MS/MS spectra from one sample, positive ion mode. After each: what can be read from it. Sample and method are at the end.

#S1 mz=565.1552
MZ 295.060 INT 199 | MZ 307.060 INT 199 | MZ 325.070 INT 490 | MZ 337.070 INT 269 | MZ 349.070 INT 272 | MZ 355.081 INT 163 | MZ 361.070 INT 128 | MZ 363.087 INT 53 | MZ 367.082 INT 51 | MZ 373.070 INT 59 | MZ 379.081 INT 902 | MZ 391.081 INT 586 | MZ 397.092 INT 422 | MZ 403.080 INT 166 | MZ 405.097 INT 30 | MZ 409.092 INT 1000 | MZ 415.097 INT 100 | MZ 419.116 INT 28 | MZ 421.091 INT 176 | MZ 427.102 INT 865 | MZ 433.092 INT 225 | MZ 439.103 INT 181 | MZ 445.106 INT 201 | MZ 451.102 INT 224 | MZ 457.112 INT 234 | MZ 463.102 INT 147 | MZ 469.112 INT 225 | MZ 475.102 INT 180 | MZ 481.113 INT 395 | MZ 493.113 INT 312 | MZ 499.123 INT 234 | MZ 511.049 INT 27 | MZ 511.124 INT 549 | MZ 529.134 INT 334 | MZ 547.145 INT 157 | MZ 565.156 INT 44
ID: The ion is C26H29O14+. Likely class: Flavonoids. Retention 3.8 min.
Peak assignments: 295.060 = C17H11O5+; 307.060 = C18H11O5+; 325.070 = C18H13O6+; 337.070 = C19H13O6+; 355.081 = C19H15O7+; 367.082 = C20H15O7+; 397.092 = C21H17O8+; 403.080 = C23H15O7+; 421.091 = C23H17O8+; 427.102 = C22H19O9+; 433.092 = C24H17O8+; 439.103 = C23H19O9+; 451.102 = C24H19O9+; 457.112 = C23H21O10+; 463.102 = C25H19O9+; 469.112 = C24H21O10+ (C2H8O4 lost); 475.102 = C26H19O9+ (H10O5 lost); 481.113 = C25H21O10+ (CH8O4 lost); 493.113 = C26H21O10+ (H8O4 lost); 499.123 = C25H23O11+ (CH6O3 lost); 511.124 = C26H23O11+ (3 H2O lost); 529.134 = C26H25O12+ (2 H2O lost); 547.145 = C26H27O13+ (H2O lost); 565.156 = C26H29O14+ (precursor)

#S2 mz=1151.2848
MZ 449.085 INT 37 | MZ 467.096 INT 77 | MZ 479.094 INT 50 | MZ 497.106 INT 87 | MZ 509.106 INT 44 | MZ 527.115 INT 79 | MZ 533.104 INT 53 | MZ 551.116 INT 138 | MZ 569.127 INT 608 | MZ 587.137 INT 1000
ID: The ion is C52H56NaO28+. Much of the strong signal is not assigned to this ion. Retention 4.0 min.

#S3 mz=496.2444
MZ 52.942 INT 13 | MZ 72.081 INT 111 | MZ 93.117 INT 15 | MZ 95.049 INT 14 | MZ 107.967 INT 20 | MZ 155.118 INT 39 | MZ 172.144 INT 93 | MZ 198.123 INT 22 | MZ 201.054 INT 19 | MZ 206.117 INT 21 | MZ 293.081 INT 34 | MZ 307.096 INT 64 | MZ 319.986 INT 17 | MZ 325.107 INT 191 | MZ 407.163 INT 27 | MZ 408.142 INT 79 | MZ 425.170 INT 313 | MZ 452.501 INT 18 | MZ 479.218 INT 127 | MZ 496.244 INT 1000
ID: Ion C27H34N3O6+, likely [M+H]+ of C27H33N3O6; structure open. Retention 3.9 min.
Possible structures for C27H33N3O6 [M+H]+ (probability): COc1ccc2cc1Oc1cc(cc(OC)c1O)C=CC(=O)NCCCCNCCCNC(=O)C=C2 0.19; COc1cc2cc(OC)c1C=CC(=O)NCCCCNCCCNC(=O)C=Cc1ccc(O)c(c1)O2 0.17; COc1c2ccc(c1OC)Oc1cc(ccc1O)C=CC(=O)NCCCNCCCCNC(=O)C=C2 0.09; other 0.55
Peak assignments: 72.081 = C4H10N+; 95.049 = C6H7O+; 155.118 = C8H15N2O+; 172.144 = C8H18N3O+; 198.123 = C9H16N3O2+; 201.054 = C12H9O3+; 206.117 = C12H16NO2+; 293.081 = C18H13O4+; 307.096 = C19H15O4+; 325.107 = C19H17O5+; 408.142 = C23H22NO6+ (C4H12N2 lost); 425.170 = C23H25N2O6+ (C4H9N lost); 479.218 = C27H31N2O6+ (NH3 lost); 496.244 = C27H34N3O6+ (precursor)

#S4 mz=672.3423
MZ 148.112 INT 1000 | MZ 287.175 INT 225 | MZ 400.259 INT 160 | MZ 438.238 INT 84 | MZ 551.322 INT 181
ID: Ion formula probably C34H50N5O7S+. Likely class: Carboxylic acids and derivatives. Retention 4.0 min.
Peak assignments: 148.112 = C10H14N+; 287.175 = C17H23N2O2+; 551.322 = C31H43N4O5+

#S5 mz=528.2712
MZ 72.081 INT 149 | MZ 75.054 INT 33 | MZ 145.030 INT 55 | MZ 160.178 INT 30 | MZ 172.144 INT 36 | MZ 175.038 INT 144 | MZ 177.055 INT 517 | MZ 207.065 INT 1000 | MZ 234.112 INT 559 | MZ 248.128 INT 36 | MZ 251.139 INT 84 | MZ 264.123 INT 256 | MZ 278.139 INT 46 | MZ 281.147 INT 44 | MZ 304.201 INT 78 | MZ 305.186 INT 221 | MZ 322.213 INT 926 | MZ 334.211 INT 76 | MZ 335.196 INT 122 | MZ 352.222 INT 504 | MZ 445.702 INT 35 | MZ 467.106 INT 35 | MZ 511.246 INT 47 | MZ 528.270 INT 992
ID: Tentatively COc1cc(C=CC(=O)N(CCCCN)CCCNC(=O)C=Cc2cc(OC)c(O)c(OC)c2)ccc1O or a related isomer (C28H37N3O7, [M+H]+). Retention 4.3 min.
Possible structures for C28H37N3O7 [M+H]+ (probability): COc1cc(C=CC(=O)N(CCCCN)CCCNC(=O)C=Cc2cc(OC)c(O)c(OC)c2)ccc1O 0.24; COc1cc(C=CC(=O)NCCCCNCCCNC(=O)C=Cc2cc(OC)c(O)c(OC)c2)ccc1O 0.14; COc1cc(C=CC(=O)NCCCCN(CCCN)C(=O)C=Cc2cc(OC)c(O)c(OC)c2)ccc1O 0.09; COc1cc(C=CC(=O)NCCCNCCCCNC(=O)C=Cc2cc(OC)c(O)c(OC)c2)ccc1O 0.06; COc1cc(C=CC(=O)NCCCN(CCCCN)C(=O)C=Cc2cc(OC)c(O)c(OC)c2)ccc1O 0.06; other 0.41
Peak assignments: 72.081 = C4H10N+; 175.038 = C10H7O3+; 177.055 = C10H9O3+; 207.065 = C11H11O4+; 234.112 = C13H16NO3+; 251.139 = C13H19N2O3+; 264.123 = C14H18NO4+; 278.139 = C15H20NO4+; 304.201 = C17H26N3O2+; 305.186 = C17H25N2O3+; 322.213 = C17H28N3O3+; 334.211 = C18H28N3O3+; 335.196 = C18H27N2O4+; 352.222 = C18H30N3O4+; 511.246 = C28H35N2O7+ (NH3 lost); 528.270 = C28H38N3O7+ (precursor)

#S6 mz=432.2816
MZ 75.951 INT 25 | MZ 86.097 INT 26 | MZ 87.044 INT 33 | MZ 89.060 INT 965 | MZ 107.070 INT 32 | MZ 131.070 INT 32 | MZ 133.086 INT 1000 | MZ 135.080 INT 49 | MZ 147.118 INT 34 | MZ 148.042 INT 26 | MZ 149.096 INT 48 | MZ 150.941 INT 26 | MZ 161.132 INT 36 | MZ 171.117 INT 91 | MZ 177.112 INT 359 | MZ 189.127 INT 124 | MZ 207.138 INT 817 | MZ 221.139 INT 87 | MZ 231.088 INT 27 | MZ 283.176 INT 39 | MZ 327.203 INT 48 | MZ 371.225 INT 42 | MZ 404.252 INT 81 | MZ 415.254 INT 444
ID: [M+NH4]+ of C18H38O10, probably Nonaethylene glycol, OCCOCCOCCOCCOCCOCCOCCOCCOCCO. Likely class: Organooxygen compounds. Retention 3.9 min.
Possible structures for C18H38O10 [M+NH4]+ (probability): Nonaethylene glycol, OCCOCCOCCOCCOCCOCCOCCOCCOCCO 0.84; other 0.16
Peak assignments: 89.060 = C4H9O2+ from *CCOCCO; 133.086 = C6H13O3+ from *CCOCCOCCO; 135.080 = C9H11O+; 149.096 = C10H13O+; 171.117 = C13H15+; 177.112 = C8H17O4+ from *CCOCCOCCOCCO; 189.127 = C13H17O+; 207.138 = C13H19O2+; 221.139 = C10H21O5+ from *CCOCCOCCOCCOCCO; 327.203 = C14H31O8+ from *OCCOCCOCCOCCOCCOCCOCCO; 415.254 = C18H39O10+ (NH3 lost)

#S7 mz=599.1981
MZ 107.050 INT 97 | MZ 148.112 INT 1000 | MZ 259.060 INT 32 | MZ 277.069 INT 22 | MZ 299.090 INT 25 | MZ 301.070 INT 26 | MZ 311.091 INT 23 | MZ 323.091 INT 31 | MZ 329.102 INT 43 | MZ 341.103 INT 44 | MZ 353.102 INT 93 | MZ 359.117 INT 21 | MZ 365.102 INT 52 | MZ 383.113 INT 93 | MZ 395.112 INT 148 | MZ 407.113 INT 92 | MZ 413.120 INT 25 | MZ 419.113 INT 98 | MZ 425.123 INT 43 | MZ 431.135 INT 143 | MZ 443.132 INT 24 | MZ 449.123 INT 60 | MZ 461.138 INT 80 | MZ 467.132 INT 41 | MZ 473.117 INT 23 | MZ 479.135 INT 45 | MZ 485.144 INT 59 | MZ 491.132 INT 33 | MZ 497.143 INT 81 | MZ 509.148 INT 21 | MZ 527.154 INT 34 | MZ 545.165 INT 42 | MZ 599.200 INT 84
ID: The ion is C27H35O15+. A better scan would help confirm this. Much of the strong signal is not assigned to this ion. Retention 4.4 min.

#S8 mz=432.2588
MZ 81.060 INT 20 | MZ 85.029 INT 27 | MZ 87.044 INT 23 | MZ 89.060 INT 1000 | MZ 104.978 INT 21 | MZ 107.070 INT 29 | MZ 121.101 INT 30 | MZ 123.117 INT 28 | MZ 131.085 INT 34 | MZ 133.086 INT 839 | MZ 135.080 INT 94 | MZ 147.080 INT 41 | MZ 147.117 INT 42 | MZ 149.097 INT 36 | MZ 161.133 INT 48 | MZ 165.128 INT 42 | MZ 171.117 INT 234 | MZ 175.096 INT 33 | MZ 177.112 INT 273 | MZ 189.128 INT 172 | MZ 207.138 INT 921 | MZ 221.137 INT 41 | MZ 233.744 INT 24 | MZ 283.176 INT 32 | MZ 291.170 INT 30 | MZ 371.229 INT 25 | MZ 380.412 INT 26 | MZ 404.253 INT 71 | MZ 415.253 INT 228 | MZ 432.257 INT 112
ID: Ion C21H38NO8+, likely [M+NH4]+ of C21H34O8; structure open. A better scan would help confirm this. Retention 3.9 min.
Peak assignments: 89.060 = C4H9O2+; 133.086 = C6H13O3+; 135.080 = C9H11O+; 147.080 = C10H11O+; 147.117 = C11H15+; 161.133 = C12H17+; 165.128 = C11H17O+; 171.117 = C13H15+; 177.112 = C8H17O4+; 189.128 = C13H17O+; 207.138 = C13H19O2+; 432.257 = C21H38NO8+ (precursor)

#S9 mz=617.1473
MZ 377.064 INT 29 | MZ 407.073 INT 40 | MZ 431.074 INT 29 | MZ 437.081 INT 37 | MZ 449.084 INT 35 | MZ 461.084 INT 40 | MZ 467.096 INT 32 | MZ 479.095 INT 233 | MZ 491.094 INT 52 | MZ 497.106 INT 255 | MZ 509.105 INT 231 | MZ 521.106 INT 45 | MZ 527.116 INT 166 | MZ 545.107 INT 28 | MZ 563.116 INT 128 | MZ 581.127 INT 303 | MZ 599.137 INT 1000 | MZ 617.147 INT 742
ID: [M+Na]+ of C27H30O15, probably Vicenin 2, O=c1cc(-c2ccc(O)cc2)oc2c(C3OC(CO)C(O)C(O)C3O)c(O)c(C3OC(CO)C(O)C(O)C3O)c(O)c12. Likely class: Flavonoids. Retention 3.8 min.
Possible structures for C27H30O15 [M+Na]+ (probability): Vicenin 2, O=c1cc(-c2ccc(O)cc2)oc2c(C3OC(CO)C(O)C(O)C3O)c(O)c(C3OC(CO)C(O)C(O)C3O)c(O)c12 0.83; O=c1c(-c2ccc(O)cc2)coc2c(C3OC(CO)C(O)C(O)C3O)c(O)c(C3OC(CO)C(O)C(O)C3O)c(O)c12 0.04; other 0.13
Peak assignments: 479.095 = C23H20NaO10+; 509.105 = C24H22NaO11+; 599.137 = C27H28NaO14+ (H2O lost); 617.147 = C27H30NaO15+ (precursor)

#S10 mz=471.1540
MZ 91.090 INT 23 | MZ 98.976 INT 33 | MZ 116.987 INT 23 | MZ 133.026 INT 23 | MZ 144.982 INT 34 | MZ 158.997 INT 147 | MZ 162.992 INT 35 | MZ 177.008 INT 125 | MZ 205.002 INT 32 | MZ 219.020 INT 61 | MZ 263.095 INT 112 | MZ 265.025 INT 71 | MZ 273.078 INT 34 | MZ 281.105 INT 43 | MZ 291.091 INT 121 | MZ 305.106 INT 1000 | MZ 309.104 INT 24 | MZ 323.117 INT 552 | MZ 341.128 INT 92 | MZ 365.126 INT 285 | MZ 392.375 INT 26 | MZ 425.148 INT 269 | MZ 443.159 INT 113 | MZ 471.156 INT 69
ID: Probably not a sample metabolite as such: iron adduct ion, FeC18H31N4O7+. Retention 3.9 min.

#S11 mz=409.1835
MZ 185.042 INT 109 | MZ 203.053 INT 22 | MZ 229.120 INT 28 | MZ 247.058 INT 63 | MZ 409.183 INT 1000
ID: Ion formula probably C19H30NaO8+. Retention 3.9 min.
Peak assignments: 185.042 = C6H10NaO5+; 203.053 = C6H12NaO6+; 229.120 = C13H18NaO2+; 247.058 = C11H12NaO5+; 409.183 = C19H30NaO8+ (precursor)

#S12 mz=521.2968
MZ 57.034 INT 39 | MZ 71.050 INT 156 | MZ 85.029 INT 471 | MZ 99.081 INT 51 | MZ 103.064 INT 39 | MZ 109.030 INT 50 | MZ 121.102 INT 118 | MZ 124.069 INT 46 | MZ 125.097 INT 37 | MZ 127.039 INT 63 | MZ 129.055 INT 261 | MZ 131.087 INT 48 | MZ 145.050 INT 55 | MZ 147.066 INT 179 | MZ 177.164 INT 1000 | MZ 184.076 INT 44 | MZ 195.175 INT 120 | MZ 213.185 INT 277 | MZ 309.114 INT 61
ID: Ion C25H45O11+, likely [M+H]+ of C25H44O11; structure open. Retention 4.5 min.
Peak assignments: 71.050 = C4H7O+; 85.029 = C4H5O2+; 99.081 = C6H11O+; 121.102 = C9H13+; 127.039 = C6H7O3+; 129.055 = C6H9O3+; 145.050 = C6H9O4+; 147.066 = C6H11O4+; 177.164 = C13H21+; 195.175 = C13H23O+; 213.185 = C13H25O2+

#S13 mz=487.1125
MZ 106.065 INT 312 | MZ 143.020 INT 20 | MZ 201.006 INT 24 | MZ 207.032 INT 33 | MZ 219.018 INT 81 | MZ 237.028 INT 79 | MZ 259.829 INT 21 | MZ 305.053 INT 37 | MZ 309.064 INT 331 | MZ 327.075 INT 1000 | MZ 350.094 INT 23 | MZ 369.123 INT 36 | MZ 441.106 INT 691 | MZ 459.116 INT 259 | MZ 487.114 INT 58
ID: Mass differences fit CO to 459.116, CH2O2 to 441.106. Low-mass fragments fit 106.065 C7H8N+. Candidate ion formulas, none certain: C20H24ClN2O10+ 0.20. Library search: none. Retention 3.8 min.

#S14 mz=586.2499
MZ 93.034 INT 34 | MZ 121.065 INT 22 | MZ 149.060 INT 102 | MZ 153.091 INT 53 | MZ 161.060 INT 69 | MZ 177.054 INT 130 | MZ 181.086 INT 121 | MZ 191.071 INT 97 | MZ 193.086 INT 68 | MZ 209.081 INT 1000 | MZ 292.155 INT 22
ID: Tentatively Citrusin B, COc1cc(C(O)C(CO)Oc2c(OC)cc(C=CCO)cc2OC)ccc1OC1OC(CO)C(O)C(O)C1O or a related isomer (C27H36O13, [M+NH4]+). Retention 4.2 min.
Possible structures for C27H36O13 [M+NH4]+ (probability): Citrusin B, COc1cc(C(O)C(CO)Oc2c(OC)cc(C=CCO)cc2OC)ccc1OC1OC(CO)C(O)C(O)C1O 0.30; Guaiacylglycerol beta-sinapyl ether 7-O-glucoside, COc1cc(C(OC2OC(CO)C(O)C(O)C2O)C(CO)Oc2c(OC)cc(C=CCO)cc2OC)ccc1O 0.11; COc1cc(C(O)C(CO)Oc2c(OC)cc(C=CCOC3OC(CO)C(O)C(O)C3O)cc2OC)ccc1O 0.03; other 0.56
Peak assignments: 149.060 = C9H9O2+; 153.091 = C9H13O2+; 161.060 = C10H9O2+; 177.054 = C10H9O3+; 181.086 = C10H13O3+; 191.071 = C11H11O3+; 193.086 = C11H13O3+; 209.081 = C11H13O4+

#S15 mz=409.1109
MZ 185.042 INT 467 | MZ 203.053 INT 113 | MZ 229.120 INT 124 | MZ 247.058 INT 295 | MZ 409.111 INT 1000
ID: Tentatively Sinapoylhexoside, COc1cc(C=CC(=O)OC2OC(CO)C(O)C(O)C2O)cc(OC)c1O or a related isomer (C17H22O10, [M+Na]+). Retention 3.9 min.
Possible structures for C17H22O10 [M+Na]+ (probability): Sinapoylhexoside, COc1cc(C=CC(=O)OC2OC(CO)C(O)C(O)C2O)cc(OC)c1O 0.12; Sinapic acid O-glucoside, COc1cc(C=CC(=O)O)cc(OC)c1OC1OC(CO)C(O)C(O)C1O 0.07; other 0.81
Peak assignments: 185.042 = C6H10NaO5+; 203.053 = C6H12NaO6+; 229.120 = C13H18NaO2+; 247.058 = C11H12NaO5+; 409.111 = C17H22NaO10+ (precursor)

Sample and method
Source: Aglaonema commutatum
MS platform: Orbitrap Fusion
Material: leaf
Setting: botanical garden, adult live plants
Study: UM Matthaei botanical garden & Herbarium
Tags: Plant peptides
